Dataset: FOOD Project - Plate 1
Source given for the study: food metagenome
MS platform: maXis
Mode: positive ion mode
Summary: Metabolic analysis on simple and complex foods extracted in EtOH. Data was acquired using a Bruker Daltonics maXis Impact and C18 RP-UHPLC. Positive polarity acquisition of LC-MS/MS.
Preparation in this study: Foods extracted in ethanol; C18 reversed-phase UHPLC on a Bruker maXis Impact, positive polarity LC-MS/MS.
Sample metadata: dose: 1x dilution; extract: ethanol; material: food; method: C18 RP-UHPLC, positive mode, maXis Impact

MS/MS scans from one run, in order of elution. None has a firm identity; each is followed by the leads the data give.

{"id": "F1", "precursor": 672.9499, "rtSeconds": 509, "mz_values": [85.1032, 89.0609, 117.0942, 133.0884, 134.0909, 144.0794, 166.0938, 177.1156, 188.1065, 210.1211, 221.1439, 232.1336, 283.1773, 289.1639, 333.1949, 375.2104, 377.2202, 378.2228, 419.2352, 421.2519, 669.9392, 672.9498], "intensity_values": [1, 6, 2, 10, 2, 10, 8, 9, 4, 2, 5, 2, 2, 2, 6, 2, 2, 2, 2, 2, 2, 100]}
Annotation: By mass alone: 89.0609 C4H9O2+, 85.1032 C6H13+. Commonly read as 89.0609 (polyethylene glycol unit), though other structures fit. No formula scored well. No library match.

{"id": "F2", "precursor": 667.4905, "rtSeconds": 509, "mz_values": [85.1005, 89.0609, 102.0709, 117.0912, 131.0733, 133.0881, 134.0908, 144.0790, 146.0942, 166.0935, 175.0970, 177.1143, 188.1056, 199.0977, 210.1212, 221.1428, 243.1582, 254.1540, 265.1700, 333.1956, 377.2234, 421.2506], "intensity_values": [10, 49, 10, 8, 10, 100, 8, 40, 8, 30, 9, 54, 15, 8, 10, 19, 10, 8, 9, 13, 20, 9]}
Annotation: By mass alone: 89.0609 C4H9O2+, 85.1005 C6H13+. Commonly read as 89.0609 (polyethylene glycol unit), though other structures fit. No formula scored well. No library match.

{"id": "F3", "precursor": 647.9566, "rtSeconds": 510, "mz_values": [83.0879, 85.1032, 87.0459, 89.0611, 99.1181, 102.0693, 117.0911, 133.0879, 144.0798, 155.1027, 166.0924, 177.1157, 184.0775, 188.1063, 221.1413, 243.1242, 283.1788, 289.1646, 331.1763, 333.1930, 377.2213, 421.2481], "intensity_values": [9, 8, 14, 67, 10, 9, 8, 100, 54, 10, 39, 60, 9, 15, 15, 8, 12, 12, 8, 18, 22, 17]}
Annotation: By mass alone: 99.1181 C7H15+, 89.0611 C4H9O2+, 87.0459 C4H7O2+, 85.1032 C6H13+. Commonly read as 89.0611 (polyethylene glycol unit), though other structures fit. No formula scored well. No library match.
